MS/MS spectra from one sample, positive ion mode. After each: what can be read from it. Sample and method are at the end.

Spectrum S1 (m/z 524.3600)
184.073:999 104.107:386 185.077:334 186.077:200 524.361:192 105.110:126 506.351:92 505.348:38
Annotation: Composition C26H53NO7P+; not identified further. Class: Glycerophospholipids. What was isolated is the M+2 isotope of that ion. Observed at 7.7 min.

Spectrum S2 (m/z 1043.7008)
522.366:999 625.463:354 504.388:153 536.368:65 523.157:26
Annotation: Composition C52H105N2O14P2+; not identified further. A better scan would help confirm this. Much of the strong signal is not assigned to this ion. Observed at 7.7 min.

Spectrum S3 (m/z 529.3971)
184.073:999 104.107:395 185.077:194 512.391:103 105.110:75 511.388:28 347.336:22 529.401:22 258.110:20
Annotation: Ranked ion formulas (unconfirmed): C25H58N2O7P+, score 0.13. Small ions: 104.107 C5H14NO+. Possible markers: 104.107 (choline). Observed at 7.8 min.

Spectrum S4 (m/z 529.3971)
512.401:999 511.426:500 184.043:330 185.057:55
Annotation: Ion formula probably C32H53N2O4+. A better scan would help confirm this. Observed at 7.8 min.

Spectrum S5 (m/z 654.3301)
581.242:999[C29H43O8P2+ (C4H11N lost)] 637.305:305[C33H51O8P2+ (NH3 lost)] 525.182:197 184.073:181[C5H15NO4P+] 393.087:95[C15H23O8P2+] 468.938:38 497.305:36 474.321:36 164.877:34 104.879:33 248.957:29 96.091:28 101.010:28
Annotation: Ion formula probably C33H54NO8P2+. Observed at 7.8 min.
Chance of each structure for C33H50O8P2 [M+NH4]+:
- CC(C)(C)c1ccc(OP2(=O)OCC3(CO2)COP(=O)(Oc2ccc(C(C)(C)C)cc2C(C)(C)C)OC3)c(C(C)(C)C)c1, p=33%
- not listed, p=67%

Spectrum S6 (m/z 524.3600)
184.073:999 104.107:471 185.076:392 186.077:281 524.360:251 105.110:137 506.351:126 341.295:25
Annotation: Composition C26H53NO7P+; not identified further. What was isolated is the M+2 isotope of that ion. Observed at 7.8 min.

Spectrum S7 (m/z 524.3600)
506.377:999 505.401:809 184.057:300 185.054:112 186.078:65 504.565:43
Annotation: Composition C26H53NO7P+; not identified further. What was isolated is the M+2 isotope of that ion. Observed at 7.8 min.

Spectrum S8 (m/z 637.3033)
581.242:999[C29H43O8P2+ (C4H8 lost)] 525.180:379[C25H35O8P2+] 393.086:163[C15H23O8P2+] 637.305:128[C33H51O8P2+ (precursor)] 337.023:65[C11H15O8P2+] 469.118:42[C21H27O8P2+]
Annotation: Ion formula probably C33H51O8P2+. This ion alone may not settle the call. Observed at 7.9 min.

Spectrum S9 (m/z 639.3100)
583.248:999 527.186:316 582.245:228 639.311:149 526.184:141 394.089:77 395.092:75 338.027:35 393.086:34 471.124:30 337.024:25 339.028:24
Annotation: Ranked ion formulas (unconfirmed): C31H47N2O12+, score 0.13. Neutral losses: C4H8 to 583.248. Observed at 7.9 min.

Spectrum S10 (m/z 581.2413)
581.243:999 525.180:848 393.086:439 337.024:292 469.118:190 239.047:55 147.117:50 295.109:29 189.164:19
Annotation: Ranked ion formulas (unconfirmed): C29H43O8P2+, score 0.17. Neutral losses: C4H8 to 525.180. Small ions: 147.117 C11H15+. Observed at 8.0 min.

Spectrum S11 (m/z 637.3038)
581.242:999[C29H43O8P2+ (C4H8 lost)] 525.180:392[C25H35O8P2+] 393.086:158[C15H23O8P2+] 637.305:124[C33H51O8P2+ (precursor)] 337.023:73[C11H15O8P2+] 469.117:49[C21H27O8P2+]
Annotation: Ion formula probably C33H51O8P2+. This ion alone may not settle the call. Observed at 8.1 min.

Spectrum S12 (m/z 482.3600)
104.107:999[C5H14NO+] 482.359:709[C24H53NO6P+ (precursor)] 184.073:243[C5H15NO4P+] 125.000:47[C2H6O4P+]
Annotation: Probably LPC O-16:0, C24H52NO6P, as [M+H]+. Observed at 8.1 min.

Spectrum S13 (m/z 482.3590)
104.107:999[C5H14NO+] 482.360:560[C24H53NO6P+ (precursor)] 184.073:198[C5H15NO4P+] 125.000:37
Annotation: Probably LPC O-16:0, C24H52NO6P, as [M+H]+. Observed at 8.3 min.

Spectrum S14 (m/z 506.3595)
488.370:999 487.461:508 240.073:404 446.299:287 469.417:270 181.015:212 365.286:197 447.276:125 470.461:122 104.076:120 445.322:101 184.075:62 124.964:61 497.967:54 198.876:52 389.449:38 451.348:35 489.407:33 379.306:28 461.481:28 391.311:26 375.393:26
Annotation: Ion formula probably C26H53NO6P+. Observed at 8.3 min.

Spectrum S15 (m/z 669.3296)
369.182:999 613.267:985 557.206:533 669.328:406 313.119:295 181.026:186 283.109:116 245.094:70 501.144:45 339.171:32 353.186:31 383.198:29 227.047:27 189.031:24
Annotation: Ranked ion formulas (unconfirmed): C34H55O9P2+, score 0.16. Neutral losses: C4H8 to 613.267. Observed at 8.3 min.

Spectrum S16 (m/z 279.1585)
149.023:999[C8H5O3+] 95.085:69[C7H11+] 123.116:37 109.101:29 137.133:29 173.132:22
Annotation: [M+H]+ of C16H22O4; a weak lead is Dibutyl phthalate, CCCCOC(=O)c1ccccc1C(=O)OCCCC or something close to it. Class: Benzene and substituted derivatives. Observed at 8.4 min.
Chance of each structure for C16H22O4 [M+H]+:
- Dibutyl phthalate, CCCCOC(=O)c1ccccc1C(=O)OCCCC, p=52%
- Diisobutyl phthalate, CC(C)COC(=O)c1ccccc1C(=O)OCC(C)C, p=7%
- MEHP, CCCCC(CC)COC(=O)c1ccccc1C(=O)O, p=5%
- not listed, p=36%

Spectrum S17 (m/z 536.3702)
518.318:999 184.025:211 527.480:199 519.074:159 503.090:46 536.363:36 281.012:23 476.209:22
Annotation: Composition C27H55NO7P+; not identified further. A better scan would help confirm this. Much of the strong signal is not assigned to this ion. Observed at 8.5 min.

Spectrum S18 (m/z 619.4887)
619.489:999[C36H68NaO6+ (precursor)] 339.250:745[C18H36NaO4+] 337.235:46[C18H34NaO4+] 340.254:25
Annotation: Ion formula probably C36H68NaO6+. Observed at 8.6 min.

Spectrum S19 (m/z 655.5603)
301.211:999[C15H29N2O4+] 301.140:213 375.183:169 184.073:146[C9H12O4+•] 104.992:104 377.195:69 573.420:61 373.167:38 599.252:26 637.403:24 377.126:23 543.195:22 647.444:21
Annotation: Ion formula probably C38H75N2O6+. A better scan would help confirm this. Observed at 8.7 min.

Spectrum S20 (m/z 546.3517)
487.279:999[C23H45NaO7P+ (C3H9N lost)] 146.982:712[C2H5NaO4P+] 341.304:467[C21H41O3+] 104.107:186[C5H14NO+] 546.354:159[C26H54NNaO7P+ (precursor)] 363.287:21
Annotation: Tentatively the lipid LPC 18:0 (C26H54NO7P, [M+Na]+). Observed at 8.8 min.

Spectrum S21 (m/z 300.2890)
283.263:999[C18H35O2+ (NH3 lost)] 300.289:952[C18H38NO2+ (precursor)] 282.279:301[C18H36NO+ (H2O lost)] 95.085:118[C7H11+] 239.236:84[C16H31O+ (C2H7NO lost)] 109.101:65[C8H13+] 123.117:50[C9H15+] 97.101:30 137.132:26
Annotation: [M+H]+ of C18H37NO2; probably Palmitoylethanolamide, CCCCCCCCCCCCCCCC(=O)NCCO or a near isomer. Class: Organonitrogen compounds. Observed at 8.9 min.
Chance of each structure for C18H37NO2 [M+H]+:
- Palmitoylethanolamide, CCCCCCCCCCCCCCCC(=O)NCCO, p=75%
- 2-aminoethyl hexadecanoate, CCCCCCCCCCCCCCCC(=O)OCCN, p=4%
- not listed, p=21%

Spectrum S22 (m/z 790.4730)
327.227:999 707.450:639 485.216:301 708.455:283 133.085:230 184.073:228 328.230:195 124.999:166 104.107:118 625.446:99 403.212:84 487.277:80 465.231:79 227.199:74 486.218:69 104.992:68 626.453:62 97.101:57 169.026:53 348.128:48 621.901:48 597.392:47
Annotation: Small ions: 104.107 C5H14NO+, 97.101 C7H13+. Observed at 8.9 min.

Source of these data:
MS platform: LTQ Velos ETD
Study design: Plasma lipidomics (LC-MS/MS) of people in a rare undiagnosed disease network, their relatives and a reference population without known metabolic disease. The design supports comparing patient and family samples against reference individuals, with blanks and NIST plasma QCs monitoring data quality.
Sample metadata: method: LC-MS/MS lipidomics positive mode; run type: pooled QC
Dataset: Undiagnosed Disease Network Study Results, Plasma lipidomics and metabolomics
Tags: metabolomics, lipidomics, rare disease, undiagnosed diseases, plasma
